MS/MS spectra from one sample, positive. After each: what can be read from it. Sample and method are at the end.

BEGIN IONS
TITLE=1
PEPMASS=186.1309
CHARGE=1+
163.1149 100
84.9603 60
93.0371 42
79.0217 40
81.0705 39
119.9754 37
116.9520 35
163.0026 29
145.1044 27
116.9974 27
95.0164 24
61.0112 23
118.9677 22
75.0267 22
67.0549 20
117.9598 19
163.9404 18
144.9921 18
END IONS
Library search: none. No confident formula. Low-mass fragments fit 81.0705 C6H9+, 67.0549 C5H7+. Eluted at 235 s.

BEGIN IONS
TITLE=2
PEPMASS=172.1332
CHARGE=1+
109.1015 100 C8H13+ (CH5NO2 lost)
67.0549 44 C5H7+ (C4H11NO2 lost)
155.1066 25 C9H15O2+ (NH3 lost)
119.0857 10 C9H11+ (2 H2O + NH3 lost)
110.1048 9
95.0860 8 C7H11+ (C2H7NO2 lost)
148.9771 8
137.0962 7 C9H13O+ (H2O + NH3 lost)
130.9666 7
81.0705 6 C6H9+ (C3H9NO2 lost)
155.1429 5
83.0861 5 C6H11+ (C3H7NO2 lost)
71.0498 4 C4H7O+ (C5H11NO lost)
111.0808 4 C7H11O+ (C2H7NO lost)
150.0142 4
91.0547 3
93.0704 3
172.1331 3 C9H18NO2+ (precursor)
END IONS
Likely formula C9H14O2 ([M+NH4]+, ion C9H18NO2+). Eluted at 236 s.

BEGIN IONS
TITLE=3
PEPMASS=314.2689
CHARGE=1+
279.2318 100
81.0705 79 C6H9+
95.0860 65 C7H11+
95.0496 54 C6H7O+
109.1015 35 C8H13+
135.1168 32 C10H15+ (C8H21NO3 lost)
107.0860 32 C8H11+
67.0550 31 C5H7+
57.0707 30 C4H9+
279.1959 27
121.1013 27 C9H13+ (C9H23NO3 lost)
149.0598 26
137.0961 26 C9H13O+ (C9H23NO2 lost)
85.0654 26 C5H9O+
123.1171 23 C9H15+ (C9H21NO3 lost)
93.0704 23 C7H9+
97.0654 20 C6H9O+
133.1014 20 C10H13+ (C8H23NO3 lost)
END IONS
Likely formula C18H32O3 ([M+NH4]+, ion C18H36NO3+). Eluted at 237 s.

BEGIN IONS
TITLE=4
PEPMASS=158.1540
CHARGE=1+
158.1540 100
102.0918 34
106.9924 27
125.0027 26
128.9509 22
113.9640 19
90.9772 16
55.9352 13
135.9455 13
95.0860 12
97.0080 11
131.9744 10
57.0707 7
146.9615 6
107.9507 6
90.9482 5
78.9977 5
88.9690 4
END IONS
The ion is C9H20NO+. Much of the strong signal is not assigned to this ion. Eluted at 238 s.

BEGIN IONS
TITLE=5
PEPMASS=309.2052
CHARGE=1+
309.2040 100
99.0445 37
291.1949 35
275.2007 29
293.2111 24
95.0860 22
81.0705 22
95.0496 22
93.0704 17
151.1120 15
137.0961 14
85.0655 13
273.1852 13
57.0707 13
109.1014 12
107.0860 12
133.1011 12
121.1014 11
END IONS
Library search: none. No confident formula. Precursor loses H2O to 291.1949, 2 H2O to 273.1852. Low-mass fragments fit 151.1120 C10H15O+, 137.0961 C9H13O+, 121.1014 C9H13+, 109.1014 C8H13+, 107.0860 C8H11+, 99.0445 C5H7O2+, 95.0860 C7H11+, 95.0496 C6H7O+, 93.0704 C7H9+, 85.0655 C5H9O+, 81.0705 C6H9+. Eluted at 239 s.

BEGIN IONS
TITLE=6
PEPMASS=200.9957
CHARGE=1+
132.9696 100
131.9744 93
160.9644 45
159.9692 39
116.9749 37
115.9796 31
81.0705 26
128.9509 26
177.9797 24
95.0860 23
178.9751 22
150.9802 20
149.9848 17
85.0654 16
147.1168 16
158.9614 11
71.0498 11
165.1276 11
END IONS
Reads as inorganic or metal-containing ion. Eluted at 239 s.

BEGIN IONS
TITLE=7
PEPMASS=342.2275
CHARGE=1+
95.0164 100
325.2557 65
291.1953 51
81.0705 48 C6H9+
95.0860 47 C7H11+
289.1797 35
77.0060 33
83.0862 24 C6H11+
109.1015 24 C8H13+
95.0497 23 C6H7O+
99.0445 22 C5H7O2+
309.2061 21
137.0962 20 C9H13O+
67.0549 19 C5H7+
151.0754 19 C9H11O2+ (C9H21NO3 lost)
69.0706 19 C5H9+
273.1855 16
307.1914 16 C18H27O4+ (H2O + NH3 lost)
END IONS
Likely formula C18H28O5 ([M+NH4]+, ion C18H32NO5+). Eluted at 241 s.

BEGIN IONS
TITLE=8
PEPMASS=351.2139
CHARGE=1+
351.2143 100 C18H32NaO5+ (precursor)
263.1619 14 C14H24NaO3+ (C4H8O2 lost)
140.9244 11
333.2039 11 C18H30NaO4+ (H2O lost)
125.0212 8 C4H6NaO3+
85.0654 7 C5H9O+
249.1462 7 C13H22NaO3+ (C5H10O2 lost)
265.1780 6 C14H26NaO3+ (C4H6O2 lost)
237.1101 6 C11H18NaO4+ (C7H14O lost)
151.1093 6 C8H16NaO+
93.0317 6 C4H6NaO+
224.1262 5
81.0706 5 C6H9+
209.0782 5 C9H14NaO4+ (C9H18O lost)
311.0551 5
164.0807 5
223.0938 4
193.1201 4 C10H18NaO2+ (C8H14O3 lost)
END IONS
Tentative composition C18H32NaO5+. Another ion of the same compound would help confirm this. Eluted at 241 s.

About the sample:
MS platform: Q Exactive
Study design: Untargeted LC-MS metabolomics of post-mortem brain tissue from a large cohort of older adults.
Sample metadata: run type: blank
Data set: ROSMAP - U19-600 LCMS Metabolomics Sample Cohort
